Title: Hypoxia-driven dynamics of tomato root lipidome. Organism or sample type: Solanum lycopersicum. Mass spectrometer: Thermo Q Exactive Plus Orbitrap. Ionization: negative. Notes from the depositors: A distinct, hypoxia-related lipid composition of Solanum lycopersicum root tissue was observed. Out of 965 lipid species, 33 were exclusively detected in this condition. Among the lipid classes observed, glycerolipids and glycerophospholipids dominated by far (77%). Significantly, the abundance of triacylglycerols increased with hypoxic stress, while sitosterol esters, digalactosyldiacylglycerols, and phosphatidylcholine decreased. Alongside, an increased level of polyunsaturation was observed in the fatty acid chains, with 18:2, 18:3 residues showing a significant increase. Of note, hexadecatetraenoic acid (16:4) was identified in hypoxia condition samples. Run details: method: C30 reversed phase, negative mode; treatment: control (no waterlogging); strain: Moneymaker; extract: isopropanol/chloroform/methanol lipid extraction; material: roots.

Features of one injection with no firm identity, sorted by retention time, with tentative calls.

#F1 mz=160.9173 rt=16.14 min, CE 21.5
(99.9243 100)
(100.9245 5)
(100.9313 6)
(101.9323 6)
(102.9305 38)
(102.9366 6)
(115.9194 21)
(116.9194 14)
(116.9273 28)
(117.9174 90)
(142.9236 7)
Likely inorganic or metal-containing ion. Confidence 0.80. The spectrum may be mixed.

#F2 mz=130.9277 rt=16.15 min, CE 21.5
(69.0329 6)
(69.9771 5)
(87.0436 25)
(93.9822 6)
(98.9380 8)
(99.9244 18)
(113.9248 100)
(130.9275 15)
Likely inorganic or metal-containing ion. Confidence 0.80.

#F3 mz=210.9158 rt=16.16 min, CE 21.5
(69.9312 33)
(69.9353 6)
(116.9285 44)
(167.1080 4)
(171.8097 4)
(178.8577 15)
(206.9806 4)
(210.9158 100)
Likely inorganic or metal-containing ion. Confidence 0.80.

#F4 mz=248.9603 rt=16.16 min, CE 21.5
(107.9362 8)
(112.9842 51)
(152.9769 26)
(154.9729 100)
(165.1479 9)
Likely inorganic or metal-containing ion. Confidence 0.80.

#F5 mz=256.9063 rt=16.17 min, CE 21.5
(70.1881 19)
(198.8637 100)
Likely inorganic or metal-containing ion. This scan alone may not settle the call. Confidence 0.78.

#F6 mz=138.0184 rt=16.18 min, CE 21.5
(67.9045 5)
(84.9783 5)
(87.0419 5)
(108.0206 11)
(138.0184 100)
Likely inorganic or metal-containing ion. This scan alone may not settle the call. Confidence 0.78.

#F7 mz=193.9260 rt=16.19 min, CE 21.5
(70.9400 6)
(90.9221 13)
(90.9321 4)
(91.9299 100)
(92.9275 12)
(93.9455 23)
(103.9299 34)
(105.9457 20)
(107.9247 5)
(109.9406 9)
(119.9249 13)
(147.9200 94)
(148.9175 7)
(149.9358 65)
Likely inorganic or metal-containing ion. Confidence 0.80.

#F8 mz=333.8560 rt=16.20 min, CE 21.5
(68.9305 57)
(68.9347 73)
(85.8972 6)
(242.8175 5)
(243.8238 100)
Likely inorganic or metal-containing ion. Confidence 0.80.
